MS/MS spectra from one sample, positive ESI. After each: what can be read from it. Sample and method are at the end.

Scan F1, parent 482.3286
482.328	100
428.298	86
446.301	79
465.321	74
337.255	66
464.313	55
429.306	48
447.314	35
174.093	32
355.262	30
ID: Tentatively CSCCNC(=O)CCC(C)C1CCC2C3C(O)CC4CC(O)CCC4(C)C3CC(O)C12C or a related isomer (C27H47NO4S, [M+H]+). Likely class: Steroids and steroid derivatives. This scan alone may not settle the call. (p = 0.52). Observed at 5.4 min.
Structure candidates for C27H47NO4S [M+H]+, most likely first: CSCCNC(=O)CCC(C)C1CCC2C3C(O)CC4CC(O)CCC4(C)C3CC(O)C12C (0.37); CSCCNC(=O)CCC(C)C1CCC2C3C(O)C(O)C4CC(O)CCC4(C)C3CCC12C (0.11); none of these (0.52)
Assigned peaks: m/z 174.093 C8H16NOS+; m/z 337.255 C21H37OS+; m/z 355.262 C24H35O2+; m/z 428.298 C27H42NOS+; m/z 464.313 C27H46NO3S+; m/z 482.328 C27H48NO4S+ (precursor)

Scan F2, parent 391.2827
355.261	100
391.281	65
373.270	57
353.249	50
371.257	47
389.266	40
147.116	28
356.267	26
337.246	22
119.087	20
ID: Composition C24H39O4+; not identified further. Observed at 5.4 min.

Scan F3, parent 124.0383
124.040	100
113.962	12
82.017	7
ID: Composition C6H6NO2+; not identified further. This scan alone may not settle the call. Observed at 5.5 min.

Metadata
Organism: Mus musculus
MS platform: maXis
Preparation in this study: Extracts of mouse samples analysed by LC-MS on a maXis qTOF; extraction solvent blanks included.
Model: MUP-uPA
Genotype: wild type
Project: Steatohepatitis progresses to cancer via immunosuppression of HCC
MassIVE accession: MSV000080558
